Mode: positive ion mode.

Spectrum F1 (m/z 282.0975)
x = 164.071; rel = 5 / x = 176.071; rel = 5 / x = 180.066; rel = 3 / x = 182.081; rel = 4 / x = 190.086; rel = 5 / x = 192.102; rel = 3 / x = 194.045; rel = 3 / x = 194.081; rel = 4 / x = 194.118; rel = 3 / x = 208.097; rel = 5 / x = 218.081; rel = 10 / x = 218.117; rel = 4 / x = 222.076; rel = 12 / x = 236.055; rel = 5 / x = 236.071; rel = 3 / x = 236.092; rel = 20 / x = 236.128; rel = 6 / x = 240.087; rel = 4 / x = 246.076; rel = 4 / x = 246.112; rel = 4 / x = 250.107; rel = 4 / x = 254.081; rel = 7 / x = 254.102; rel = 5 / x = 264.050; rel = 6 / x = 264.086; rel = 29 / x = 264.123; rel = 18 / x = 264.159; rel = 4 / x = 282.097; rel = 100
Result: C13H16NO6+; most likely C13H15NO6 as [M+H]+. No structure assigned. RT = 4.6 min

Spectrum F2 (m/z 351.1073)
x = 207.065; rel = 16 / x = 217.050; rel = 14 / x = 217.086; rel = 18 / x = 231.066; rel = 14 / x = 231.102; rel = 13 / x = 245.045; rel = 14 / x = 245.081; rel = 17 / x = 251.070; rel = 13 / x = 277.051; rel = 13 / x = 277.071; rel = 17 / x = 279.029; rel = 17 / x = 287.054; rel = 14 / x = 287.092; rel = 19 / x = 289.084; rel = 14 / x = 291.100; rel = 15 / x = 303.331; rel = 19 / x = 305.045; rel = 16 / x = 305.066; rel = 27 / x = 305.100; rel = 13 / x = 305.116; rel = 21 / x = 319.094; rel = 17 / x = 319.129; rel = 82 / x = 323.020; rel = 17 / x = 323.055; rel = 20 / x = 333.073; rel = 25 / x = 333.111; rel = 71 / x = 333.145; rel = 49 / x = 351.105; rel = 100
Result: Neutral losses: C2H6O to 305.066, CH2O2 + H2O to 287.092. RT = 4.6 min

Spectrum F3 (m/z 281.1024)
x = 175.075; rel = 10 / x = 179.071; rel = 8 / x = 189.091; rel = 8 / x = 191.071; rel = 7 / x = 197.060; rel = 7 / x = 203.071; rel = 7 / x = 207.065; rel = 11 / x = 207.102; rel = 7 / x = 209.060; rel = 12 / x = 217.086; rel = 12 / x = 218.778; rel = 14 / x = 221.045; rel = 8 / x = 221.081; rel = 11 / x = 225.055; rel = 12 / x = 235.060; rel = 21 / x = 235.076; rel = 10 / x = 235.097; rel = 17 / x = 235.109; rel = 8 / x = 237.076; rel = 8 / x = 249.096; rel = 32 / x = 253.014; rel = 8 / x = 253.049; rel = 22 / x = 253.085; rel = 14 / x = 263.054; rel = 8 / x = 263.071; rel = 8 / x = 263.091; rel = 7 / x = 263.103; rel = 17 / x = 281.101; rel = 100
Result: Neutral losses: CH2O2 to 235.097, C2H4O2 to 221.081, C2H2O3 to 207.102. RT = 4.6 min

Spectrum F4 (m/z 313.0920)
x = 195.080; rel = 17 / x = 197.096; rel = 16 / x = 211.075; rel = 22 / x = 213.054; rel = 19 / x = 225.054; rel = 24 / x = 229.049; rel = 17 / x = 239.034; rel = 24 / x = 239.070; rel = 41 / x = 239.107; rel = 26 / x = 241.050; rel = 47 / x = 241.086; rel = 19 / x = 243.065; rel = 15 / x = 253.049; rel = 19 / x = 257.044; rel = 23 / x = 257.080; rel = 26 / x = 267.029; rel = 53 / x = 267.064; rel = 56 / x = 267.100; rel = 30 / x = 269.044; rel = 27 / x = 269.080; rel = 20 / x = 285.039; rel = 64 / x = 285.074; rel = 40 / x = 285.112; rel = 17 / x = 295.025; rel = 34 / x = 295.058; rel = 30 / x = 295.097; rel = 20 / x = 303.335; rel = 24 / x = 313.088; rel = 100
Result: Ion formula probably C14H17O8+. This ion alone may not settle the call. RT = 4.7 min

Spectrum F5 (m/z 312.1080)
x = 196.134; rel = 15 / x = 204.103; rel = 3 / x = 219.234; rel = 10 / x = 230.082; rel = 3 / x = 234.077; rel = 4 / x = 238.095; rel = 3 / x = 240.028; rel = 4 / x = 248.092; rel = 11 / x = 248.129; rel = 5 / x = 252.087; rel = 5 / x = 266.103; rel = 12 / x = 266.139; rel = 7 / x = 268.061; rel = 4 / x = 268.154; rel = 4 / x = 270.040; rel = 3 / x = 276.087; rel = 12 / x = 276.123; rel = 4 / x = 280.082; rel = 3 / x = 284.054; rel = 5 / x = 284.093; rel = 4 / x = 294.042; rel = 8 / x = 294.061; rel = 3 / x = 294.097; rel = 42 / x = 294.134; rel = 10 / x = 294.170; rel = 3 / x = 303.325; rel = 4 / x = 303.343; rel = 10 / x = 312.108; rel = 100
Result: Composition C14H18NO7+; not identified further. RT = 4.8 min

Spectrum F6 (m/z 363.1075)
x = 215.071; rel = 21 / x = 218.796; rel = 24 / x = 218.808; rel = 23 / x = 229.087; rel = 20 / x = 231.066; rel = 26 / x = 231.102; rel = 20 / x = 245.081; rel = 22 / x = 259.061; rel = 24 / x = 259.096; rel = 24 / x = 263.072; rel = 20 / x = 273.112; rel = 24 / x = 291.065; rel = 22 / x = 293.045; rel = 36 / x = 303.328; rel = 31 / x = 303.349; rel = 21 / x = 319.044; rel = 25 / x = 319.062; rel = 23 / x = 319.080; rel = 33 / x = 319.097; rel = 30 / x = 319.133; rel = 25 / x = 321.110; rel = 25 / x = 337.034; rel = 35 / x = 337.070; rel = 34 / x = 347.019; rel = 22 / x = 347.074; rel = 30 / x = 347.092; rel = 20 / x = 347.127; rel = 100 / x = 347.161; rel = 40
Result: Ion formula probably C18H19O8+. Much of the strong signal is not assigned to this ion. RT = 4.8 min

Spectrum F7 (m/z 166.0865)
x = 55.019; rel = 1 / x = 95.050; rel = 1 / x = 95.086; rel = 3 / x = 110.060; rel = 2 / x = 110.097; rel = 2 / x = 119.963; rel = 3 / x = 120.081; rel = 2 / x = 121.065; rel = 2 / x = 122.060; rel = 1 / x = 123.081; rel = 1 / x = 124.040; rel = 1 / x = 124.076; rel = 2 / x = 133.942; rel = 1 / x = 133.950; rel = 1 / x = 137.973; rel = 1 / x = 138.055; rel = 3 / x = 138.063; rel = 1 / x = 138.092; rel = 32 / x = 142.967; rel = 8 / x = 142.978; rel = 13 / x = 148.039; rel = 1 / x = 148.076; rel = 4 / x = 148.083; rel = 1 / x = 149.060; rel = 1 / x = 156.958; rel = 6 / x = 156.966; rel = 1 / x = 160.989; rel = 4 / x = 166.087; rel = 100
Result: C9H12NO2+; most likely C9H11NO2 as [M+H]+. No structure assigned. RT = 4.9 min.
Fragment ions: m/z 95.086 C7H11+ loss of C2HNO2 | m/z 110.060 C6H8NO+ loss of C3H4O | m/z 110.097 C7H12N+ loss of C2O2 | m/z 120.081 C8H10N+ loss of CH2O2 | m/z 121.065 C8H9O+ loss of CH3NO | m/z 123.081 C8H11O+ loss of HNCO | m/z 124.076 C7H10NO+ loss of C2H2O | m/z 138.055 C7H8NO2+ loss of C2H4 | m/z 138.092 C8H12NO+ loss of CO | m/z 148.076 C9H10NO+ loss of H2O | m/z 166.087 precursor

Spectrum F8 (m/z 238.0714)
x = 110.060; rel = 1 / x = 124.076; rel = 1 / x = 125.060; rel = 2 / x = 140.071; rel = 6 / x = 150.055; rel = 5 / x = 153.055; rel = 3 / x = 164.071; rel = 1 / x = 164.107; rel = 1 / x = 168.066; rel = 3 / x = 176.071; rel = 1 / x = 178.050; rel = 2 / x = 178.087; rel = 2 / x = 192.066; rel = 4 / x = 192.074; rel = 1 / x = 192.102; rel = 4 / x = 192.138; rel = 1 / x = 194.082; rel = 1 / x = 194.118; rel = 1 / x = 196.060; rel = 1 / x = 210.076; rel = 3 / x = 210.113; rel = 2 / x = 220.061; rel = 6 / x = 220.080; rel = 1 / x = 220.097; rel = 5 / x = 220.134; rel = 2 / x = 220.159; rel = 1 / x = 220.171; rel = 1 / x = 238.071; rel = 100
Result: C11H12NO5+; most likely C11H11NO5 as [M+H]+. No structure assigned. RT = 4.9 min.
Fragment ions: m/z 110.060 C6H8NO+ loss of C5H4O4 | m/z 124.076 C7H10NO+ loss of C4H2O4 | m/z 125.060 C7H9O2+ loss of C4H3NO3 | m/z 140.071 C7H10NO2+ loss of C4H2O3 | m/z 150.055 C8H8NO2+ loss of C3H4O3 | m/z 153.055 C8H9O3+ loss of C3H3NO2 | m/z 164.071 C9H10NO2+ loss of C2H2O3 | m/z 168.066 C8H10NO3+ loss of C3H2O2 | m/z 176.071 C10H10NO2+ loss of CH2O3 | m/z 178.050 C9H8NO3+ loss of C2H4O2 | m/z 192.066 C10H10NO3+ loss of CH2O2 | m/z 194.082 C10H12NO3+ loss of CO2 | m/z 196.060 C9H10NO4+ loss of C2H2O | m/z 220.061 C11H10NO4+ loss of H2O | m/z 238.071 precursor

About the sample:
Instrument: Orbitrap QExactive HF
Preparation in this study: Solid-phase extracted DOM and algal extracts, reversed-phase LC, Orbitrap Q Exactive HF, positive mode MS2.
Run type: standard
Material: Suwannee River NOM reference standard
Dataset: DOM Interlab-LCMS 2021 - lab15
Tags: DOM, Interlab Study
